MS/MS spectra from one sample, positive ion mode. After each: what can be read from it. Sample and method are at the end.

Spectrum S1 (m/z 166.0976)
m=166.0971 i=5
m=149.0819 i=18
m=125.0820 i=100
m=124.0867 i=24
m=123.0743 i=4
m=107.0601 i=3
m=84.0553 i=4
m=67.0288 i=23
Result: Ion formula probably C8H12N3O+. The call may need more than this one scan. Much of the strong signal is not assigned to this ion. RT = 13.9 min

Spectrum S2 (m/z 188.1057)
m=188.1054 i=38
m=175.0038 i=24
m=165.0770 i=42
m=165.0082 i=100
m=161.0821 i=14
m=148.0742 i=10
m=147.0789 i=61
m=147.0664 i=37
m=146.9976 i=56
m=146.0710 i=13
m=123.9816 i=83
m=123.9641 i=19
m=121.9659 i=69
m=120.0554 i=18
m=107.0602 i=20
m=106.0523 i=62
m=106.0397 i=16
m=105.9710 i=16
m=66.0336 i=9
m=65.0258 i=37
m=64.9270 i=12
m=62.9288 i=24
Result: Small ions: 161.0821 C8H9N4+, 147.0664 C7H7N4+, 146.0710 C8H8N3+, 120.0554 C6H6N3+, 66.0336 C4H4N+. RT = 13.9 min

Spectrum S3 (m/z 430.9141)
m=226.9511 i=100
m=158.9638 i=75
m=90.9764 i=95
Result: Reads as salt cluster ion (C6H6O12Na7+). RT = 14.0 min

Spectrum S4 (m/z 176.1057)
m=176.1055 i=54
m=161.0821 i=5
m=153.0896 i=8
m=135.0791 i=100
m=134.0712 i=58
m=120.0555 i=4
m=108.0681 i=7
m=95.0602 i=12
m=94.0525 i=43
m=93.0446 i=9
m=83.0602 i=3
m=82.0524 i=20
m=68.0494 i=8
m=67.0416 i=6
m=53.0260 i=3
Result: Small ions: 134.0712 C7H8N3+, 68.0494 C4H6N+. RT = 14.0 min

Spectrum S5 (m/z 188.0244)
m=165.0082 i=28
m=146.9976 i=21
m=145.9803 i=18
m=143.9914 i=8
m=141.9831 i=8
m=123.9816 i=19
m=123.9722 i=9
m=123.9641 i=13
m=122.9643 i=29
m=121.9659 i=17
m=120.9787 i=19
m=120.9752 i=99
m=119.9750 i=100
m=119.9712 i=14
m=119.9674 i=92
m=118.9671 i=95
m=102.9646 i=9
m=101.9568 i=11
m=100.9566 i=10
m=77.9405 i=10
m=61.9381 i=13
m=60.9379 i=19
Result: Reads as inorganic or metal-containing ion. RT = 14.0 min

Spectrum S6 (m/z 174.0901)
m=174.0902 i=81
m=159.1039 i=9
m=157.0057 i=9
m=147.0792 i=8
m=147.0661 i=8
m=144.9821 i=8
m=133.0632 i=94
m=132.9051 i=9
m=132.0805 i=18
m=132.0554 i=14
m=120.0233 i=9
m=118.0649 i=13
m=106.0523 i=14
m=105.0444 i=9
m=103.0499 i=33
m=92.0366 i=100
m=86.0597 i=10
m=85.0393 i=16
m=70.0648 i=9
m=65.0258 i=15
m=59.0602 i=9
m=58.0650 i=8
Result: Mass differences fit C2H2O to 132.0805. Small ions: 147.0661 C7H7N4+, 132.0805 C9H10N+, 132.0554 C7H6N3+, 118.0649 C8H8N+, 105.0444 C6H5N2+, 86.0597 C4H8NO+, 70.0648 C4H8N+, 58.0650 C3H8N+. RT = 14.0 min

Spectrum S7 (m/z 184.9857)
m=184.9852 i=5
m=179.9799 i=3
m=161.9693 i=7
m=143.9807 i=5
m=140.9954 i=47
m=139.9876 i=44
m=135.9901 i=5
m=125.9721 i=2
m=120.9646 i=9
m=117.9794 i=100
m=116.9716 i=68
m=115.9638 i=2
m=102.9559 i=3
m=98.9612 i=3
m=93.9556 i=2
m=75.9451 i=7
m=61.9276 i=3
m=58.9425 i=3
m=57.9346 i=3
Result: Reads as inorganic or metal-containing ion. RT = 14.0 min

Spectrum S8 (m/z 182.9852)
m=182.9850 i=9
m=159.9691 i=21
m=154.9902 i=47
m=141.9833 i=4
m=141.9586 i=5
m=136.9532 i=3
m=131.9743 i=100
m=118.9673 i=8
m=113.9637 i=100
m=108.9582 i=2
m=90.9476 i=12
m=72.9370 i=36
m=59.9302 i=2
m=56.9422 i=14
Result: Reads as inorganic or metal-containing ion. RT = 14.0 min

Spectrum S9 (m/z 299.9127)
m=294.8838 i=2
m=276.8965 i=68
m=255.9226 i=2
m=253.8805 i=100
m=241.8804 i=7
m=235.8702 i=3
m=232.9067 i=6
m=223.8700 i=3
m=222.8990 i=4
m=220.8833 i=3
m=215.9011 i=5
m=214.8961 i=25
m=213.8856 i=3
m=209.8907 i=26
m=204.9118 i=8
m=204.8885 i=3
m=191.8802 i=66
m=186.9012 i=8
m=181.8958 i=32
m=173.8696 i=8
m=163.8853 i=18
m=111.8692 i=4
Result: Reads as inorganic or metal-containing ion. RT = 14.1 min

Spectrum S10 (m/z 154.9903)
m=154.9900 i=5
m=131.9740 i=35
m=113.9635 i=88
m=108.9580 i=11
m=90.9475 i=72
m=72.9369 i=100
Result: Reads as inorganic or metal-containing ion. RT = 14.1 min

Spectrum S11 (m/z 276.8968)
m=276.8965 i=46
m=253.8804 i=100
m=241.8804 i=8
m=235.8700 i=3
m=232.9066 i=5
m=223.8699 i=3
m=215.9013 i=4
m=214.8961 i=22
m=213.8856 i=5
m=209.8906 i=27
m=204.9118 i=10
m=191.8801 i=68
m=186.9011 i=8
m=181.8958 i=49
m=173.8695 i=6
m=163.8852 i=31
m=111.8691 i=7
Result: Reads as inorganic or metal-containing ion. RT = 14.1 min

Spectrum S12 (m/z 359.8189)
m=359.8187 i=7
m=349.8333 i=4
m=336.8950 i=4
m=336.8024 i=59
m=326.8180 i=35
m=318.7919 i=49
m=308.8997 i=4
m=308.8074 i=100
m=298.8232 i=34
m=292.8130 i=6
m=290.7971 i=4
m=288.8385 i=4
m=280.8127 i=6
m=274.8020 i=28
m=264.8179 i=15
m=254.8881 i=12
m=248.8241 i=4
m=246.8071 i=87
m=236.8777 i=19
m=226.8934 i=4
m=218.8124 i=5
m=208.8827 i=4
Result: Reads as inorganic or metal-containing ion. RT = 14.1 min

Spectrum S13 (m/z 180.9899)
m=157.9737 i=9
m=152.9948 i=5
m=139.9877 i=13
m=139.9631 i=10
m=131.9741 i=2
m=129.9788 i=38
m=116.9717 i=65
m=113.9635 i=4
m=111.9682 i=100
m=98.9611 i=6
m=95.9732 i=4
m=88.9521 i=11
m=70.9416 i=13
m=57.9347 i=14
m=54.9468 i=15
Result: Reads as inorganic or metal-containing ion. RT = 14.1 min

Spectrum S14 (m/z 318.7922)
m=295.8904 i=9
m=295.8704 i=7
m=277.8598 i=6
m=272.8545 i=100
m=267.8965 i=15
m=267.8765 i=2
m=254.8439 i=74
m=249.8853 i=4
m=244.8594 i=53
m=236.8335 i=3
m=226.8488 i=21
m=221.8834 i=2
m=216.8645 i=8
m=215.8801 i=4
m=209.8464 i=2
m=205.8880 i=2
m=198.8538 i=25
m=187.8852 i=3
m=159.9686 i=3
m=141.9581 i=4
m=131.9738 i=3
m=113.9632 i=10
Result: Reads as inorganic or metal-containing ion. RT = 14.1 min

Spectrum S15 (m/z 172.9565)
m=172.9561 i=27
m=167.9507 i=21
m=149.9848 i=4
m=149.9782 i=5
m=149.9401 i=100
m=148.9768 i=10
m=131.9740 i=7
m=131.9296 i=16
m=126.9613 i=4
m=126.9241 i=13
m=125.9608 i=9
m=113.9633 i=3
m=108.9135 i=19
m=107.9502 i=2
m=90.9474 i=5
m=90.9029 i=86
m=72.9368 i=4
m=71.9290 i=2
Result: Reads as inorganic or metal-containing ion. RT = 14.1 min

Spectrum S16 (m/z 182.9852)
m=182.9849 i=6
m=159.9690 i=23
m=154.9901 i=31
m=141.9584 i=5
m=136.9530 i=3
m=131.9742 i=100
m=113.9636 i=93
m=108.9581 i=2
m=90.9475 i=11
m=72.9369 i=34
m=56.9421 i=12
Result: Reads as inorganic or metal-containing ion. RT = 14.1 min

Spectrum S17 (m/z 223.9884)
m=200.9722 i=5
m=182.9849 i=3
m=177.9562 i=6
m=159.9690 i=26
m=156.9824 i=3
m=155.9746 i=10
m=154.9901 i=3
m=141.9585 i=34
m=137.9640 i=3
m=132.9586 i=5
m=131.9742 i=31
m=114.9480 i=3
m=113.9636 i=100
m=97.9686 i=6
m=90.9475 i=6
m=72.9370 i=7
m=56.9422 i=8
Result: Reads as inorganic or metal-containing ion. RT = 14.1 min

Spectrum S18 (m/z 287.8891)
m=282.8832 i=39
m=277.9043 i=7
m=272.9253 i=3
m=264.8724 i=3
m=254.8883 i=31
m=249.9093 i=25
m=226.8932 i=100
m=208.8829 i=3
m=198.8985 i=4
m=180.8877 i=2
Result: Reads as inorganic or metal-containing ion. RT = 14.2 min

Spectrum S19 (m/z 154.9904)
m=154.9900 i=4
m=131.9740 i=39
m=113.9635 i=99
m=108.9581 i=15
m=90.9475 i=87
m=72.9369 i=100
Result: Reads as inorganic or metal-containing ion. RT = 14.2 min

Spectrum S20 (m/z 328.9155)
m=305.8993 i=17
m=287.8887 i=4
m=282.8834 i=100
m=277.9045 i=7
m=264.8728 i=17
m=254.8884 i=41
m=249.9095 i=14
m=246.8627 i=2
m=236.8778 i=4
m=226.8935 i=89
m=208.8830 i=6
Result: Reads as inorganic or metal-containing ion. RT = 14.2 min

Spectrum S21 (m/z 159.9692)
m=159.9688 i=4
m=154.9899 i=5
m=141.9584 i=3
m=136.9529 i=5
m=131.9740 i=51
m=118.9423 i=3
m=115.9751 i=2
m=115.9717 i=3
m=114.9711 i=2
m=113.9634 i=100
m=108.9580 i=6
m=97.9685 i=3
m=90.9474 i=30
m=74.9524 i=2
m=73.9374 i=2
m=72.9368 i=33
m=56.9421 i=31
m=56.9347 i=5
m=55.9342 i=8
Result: Reads as inorganic or metal-containing ion. RT = 14.2 min

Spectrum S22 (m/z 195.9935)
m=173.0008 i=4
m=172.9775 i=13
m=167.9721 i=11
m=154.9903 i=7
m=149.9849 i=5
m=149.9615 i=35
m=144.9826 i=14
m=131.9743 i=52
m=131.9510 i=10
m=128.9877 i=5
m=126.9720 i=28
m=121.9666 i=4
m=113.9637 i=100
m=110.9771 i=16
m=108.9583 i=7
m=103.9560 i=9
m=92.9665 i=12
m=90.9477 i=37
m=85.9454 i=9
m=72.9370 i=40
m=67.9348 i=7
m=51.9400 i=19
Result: Reads as inorganic or metal-containing ion. RT = 14.2 min

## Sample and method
Instrument: Orbitrap Fusion Lumos
Method: positive mode, MS2, Orbitrap Fusion Lumos
Run type: blank
Data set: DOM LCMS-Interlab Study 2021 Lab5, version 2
